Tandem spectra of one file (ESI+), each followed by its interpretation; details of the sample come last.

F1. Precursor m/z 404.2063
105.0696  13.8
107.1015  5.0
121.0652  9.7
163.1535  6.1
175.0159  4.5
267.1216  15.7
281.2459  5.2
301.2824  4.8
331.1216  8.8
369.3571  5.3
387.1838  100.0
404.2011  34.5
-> Small ions: 121.0652 C8H9O+, 105.0696 C8H9+. Elutes at 1.2 min.

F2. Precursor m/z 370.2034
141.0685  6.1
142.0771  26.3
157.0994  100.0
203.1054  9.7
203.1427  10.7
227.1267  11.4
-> Tentative composition C22H28NO4+. Another ion of the same compound would help confirm this. Much of the strong signal is not assigned to this ion. Elutes at 1.6 min.

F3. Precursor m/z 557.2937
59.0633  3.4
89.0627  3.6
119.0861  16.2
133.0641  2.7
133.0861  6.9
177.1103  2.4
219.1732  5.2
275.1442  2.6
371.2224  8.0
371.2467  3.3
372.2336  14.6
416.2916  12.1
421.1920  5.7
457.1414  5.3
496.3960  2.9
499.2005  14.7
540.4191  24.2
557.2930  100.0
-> Small ions: 133.0861 C6H13O3+, 119.0861 C9H11+. Elutes at 1.8 min.

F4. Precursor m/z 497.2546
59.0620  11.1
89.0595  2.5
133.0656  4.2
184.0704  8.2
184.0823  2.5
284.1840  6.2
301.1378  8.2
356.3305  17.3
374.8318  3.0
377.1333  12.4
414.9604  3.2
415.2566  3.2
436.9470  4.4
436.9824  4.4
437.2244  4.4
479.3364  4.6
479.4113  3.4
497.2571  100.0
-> Small ions: 89.0595 C4H9O2+. Elutes at 2.9 min.

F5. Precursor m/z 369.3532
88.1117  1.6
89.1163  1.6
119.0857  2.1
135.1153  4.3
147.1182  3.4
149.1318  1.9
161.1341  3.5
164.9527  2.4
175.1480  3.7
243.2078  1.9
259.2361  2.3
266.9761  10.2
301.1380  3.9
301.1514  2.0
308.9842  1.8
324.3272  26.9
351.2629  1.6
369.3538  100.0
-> Tentative composition C27H45+. A better scan would help confirm this. Elutes at 4.2 min.

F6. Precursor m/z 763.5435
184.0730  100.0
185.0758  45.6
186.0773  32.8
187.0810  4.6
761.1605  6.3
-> Tentative composition C44H77NO7P+. What was isolated is the M+1 isotope of that ion. Confidence 0.52. Elutes at 6.8 min.

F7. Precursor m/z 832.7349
184.0728  5.8
535.4384  4.1 C33H59O5+
573.4869  51.6 C37H65O4+
575.5033  19.1 C37H67O4+
601.5220  100.0 C39H69O4+
603.5372  4.1 C39H71O4+
691.6480  23.7
815.6830  4.3
-> Tentative composition C52H98NO6+. Confidence 0.88. Elutes at 9.3 min.

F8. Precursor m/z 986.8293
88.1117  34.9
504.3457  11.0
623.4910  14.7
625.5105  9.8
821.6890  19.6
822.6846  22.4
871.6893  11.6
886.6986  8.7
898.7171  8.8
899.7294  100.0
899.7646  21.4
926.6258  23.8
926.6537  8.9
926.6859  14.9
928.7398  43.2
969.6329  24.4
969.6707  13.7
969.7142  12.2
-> Small ions: 88.1117 C5H14N+. Elutes at 9.7 min.

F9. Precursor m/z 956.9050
184.0721  4.9
599.5019  49.9
601.5164  30.8 C39H69O4+
603.5345  11.4 C39H71O4+
605.5436  44.6
607.5616  13.1
627.5343  19.6
629.5505  29.0 C41H73O4+
631.5648  21.6 C41H75O4+
633.5819  18.0 C41H77O4+
655.5633  55.7
657.5793  85.8 C43H77O4+
659.5947  100.0 C43H79O4+
661.6099  16.1 C43H81O4+
683.5946  11.4
871.7725  12.8
921.8235  9.4
939.8347  75.9
-> Tentative composition C62H118NO5+. Elutes at 11.0 min.

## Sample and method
Source: Mus musculus
Sample metadata: strain: C57BL/6; treatment: high-fat diet; time: 16 weeks of age; material: sciatic nerve
Dataset: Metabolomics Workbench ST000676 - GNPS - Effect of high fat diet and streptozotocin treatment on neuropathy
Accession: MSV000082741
